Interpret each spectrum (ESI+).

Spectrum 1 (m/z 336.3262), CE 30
- 69.071	556 C5H9+
- 81.070	999 C6H9+
- 83.086	748 C6H11+
- 95.086	806 C7H11+
- 97.065	669 C6H9O+
- 101.061	601
- 109.102	535 C8H13+
- 111.117	681 C8H15+
- 252.923	899
- 294.970	840
ID: Ion formula probably C22H42NO+. (p = 0.74). Eluted at 13.5 min.

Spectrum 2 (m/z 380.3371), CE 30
- 57.071	252 C4H9+
- 71.086	232 C5H11+
- 85.102	178 C6H13+
- 89.061	999
- 107.071	93 C4H11O3+
- 133.086	448
- 177.113	94
- 195.123	236 C8H19O5+ (loss of C12H27N)
- 251.048	91
- 363.312	88 C20H43O5+ (loss of NH3)
ID: Likely 3,6,9,12-Tetraoxatetracosan-1-ol, CCCCCCCCCCCCOCCOCCOCCOCCO or a close isomer (C20H42O5, [M+NH4]+). Class: Organooxygen compounds. (p = 0.79). Eluted at 13.5 min.
Structure candidates for C20H42O5 [M+NH4]+, most likely first: 3,6,9,12-Tetraoxatetracosan-1-ol, CCCCCCCCCCCCOCCOCCOCCOCCO: 79% | 2-[2-[2-[2-(5-methylundecoxy)ethoxy]ethoxy]ethoxy]ethanol, CCCCCCC(C)CCCCOCCOCCOCCOCCO: 5% | none of these: 16%

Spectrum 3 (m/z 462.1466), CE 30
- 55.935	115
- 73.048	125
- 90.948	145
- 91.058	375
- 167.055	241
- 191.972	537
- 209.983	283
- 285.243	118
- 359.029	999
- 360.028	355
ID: Reads as siloxane background ion. A better scan would help confirm this. (p = 0.93) The spectrum may be mixed. Eluted at 13.6 min.

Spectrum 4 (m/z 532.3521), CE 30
- 57.071	155 C4H9+
- 59.022	94
- 67.008	110
- 71.086	335 C5H11+
- 85.102	168 C6H13+
- 89.061	999 C4H9O2+
- 133.086	892 C6H13O3+
- 177.112	231 C8H17O4+
- 435.369	140 C24H51O6+ (loss of H3NO3S)
ID: Tentatively CCCCCCCCCCCCCCOCCOCCOCCOCCOCCOS(=O)(=O)O or a related isomer (C24H50O9S, [M+NH4]+). Class: Organic sulfuric acids and derivatives. (p = 0.67). Eluted at 13.5 min.
Structure candidates for C24H50O9S [M+NH4]+, most likely first: CCCCCCCCCCCCCCOCCOCCOCCOCCOCCOS(=O)(=O)O: 67% | none of these: 33%

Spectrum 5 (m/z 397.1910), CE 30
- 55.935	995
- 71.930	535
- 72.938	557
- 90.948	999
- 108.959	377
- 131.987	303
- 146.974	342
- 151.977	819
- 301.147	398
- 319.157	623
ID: Probably not a sample metabolite as such: iron adduct ion, FeC16H38N2O3Cl+. (p = 0.81). Eluted at 13.7 min.

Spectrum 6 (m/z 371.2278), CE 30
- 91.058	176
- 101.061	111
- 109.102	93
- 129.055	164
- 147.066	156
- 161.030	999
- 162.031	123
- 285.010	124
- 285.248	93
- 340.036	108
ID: Ion formula probably C16H35O9+. This spectrum alone may not be enough to confirm it. Eluted at 13.7 min.

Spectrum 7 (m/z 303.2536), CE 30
- 69.071	237 C5H9+
- 111.117	999 C8H15+ (loss of C9H20O4)
- 199.170	80 C12H23O2+ (loss of C5H12O2)
ID: Ion formula probably C17H35O4+. (p = 0.68). Eluted at 13.7 min.

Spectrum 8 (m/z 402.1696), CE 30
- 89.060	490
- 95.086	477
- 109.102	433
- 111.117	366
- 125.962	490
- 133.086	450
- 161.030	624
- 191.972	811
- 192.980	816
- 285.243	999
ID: Unknown. Eluted at 13.7 min.

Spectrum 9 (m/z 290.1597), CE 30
- 69.071	737 C5H9+
- 70.074	307
- 111.118	999 C8H15+ (loss of C5H9NO6)
- 112.121	752
- 113.124	249
- 169.087	757 C9H13O3+ (loss of C4H11NO3)
- 224.928	755
- 226.927	310
- 244.937	187
- 266.974	254
ID: Ion formula probably C13H24NO6+. (p = 0.64). Eluted at 13.5 min.

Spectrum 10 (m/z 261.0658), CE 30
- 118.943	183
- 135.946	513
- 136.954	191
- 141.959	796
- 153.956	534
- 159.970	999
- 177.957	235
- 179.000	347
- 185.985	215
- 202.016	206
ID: Probably not a sample metabolite as such: iron adduct ion, FeC9H19NO4+. (p = 0.83). Eluted at 13.5 min.

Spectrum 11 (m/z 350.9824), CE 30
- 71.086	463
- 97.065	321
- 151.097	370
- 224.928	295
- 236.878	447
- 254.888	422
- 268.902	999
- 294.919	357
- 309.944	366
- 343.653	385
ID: Reads as inorganic or metal-containing ion. (p = 0.80). Eluted at 13.5 min.

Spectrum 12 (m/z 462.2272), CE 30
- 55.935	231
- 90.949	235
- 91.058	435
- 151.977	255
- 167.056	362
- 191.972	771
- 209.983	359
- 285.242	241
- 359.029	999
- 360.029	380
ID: No annotation. Eluted at 13.6 min.

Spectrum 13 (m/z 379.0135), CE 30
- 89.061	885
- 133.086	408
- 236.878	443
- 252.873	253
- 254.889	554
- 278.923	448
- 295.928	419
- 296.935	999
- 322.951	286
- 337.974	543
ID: Reads as inorganic or metal-containing ion. (p = 0.80). Eluted at 13.5 min.

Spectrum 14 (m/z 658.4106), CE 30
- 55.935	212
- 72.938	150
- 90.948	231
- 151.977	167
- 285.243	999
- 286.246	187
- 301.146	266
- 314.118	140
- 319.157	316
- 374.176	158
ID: Unknown. Eluted at 13.7 min.

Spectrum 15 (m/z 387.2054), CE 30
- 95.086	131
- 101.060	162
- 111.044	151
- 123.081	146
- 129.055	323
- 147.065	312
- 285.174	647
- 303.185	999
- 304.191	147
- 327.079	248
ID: Not annotated. Eluted at 13.6 min.

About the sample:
Source given for the study: Reticulitermes speratus
Instrument: Q Exactive
This injection: isolate: KF_MT552; organism: Reticulitermes speratus; tissue: King food
Accession: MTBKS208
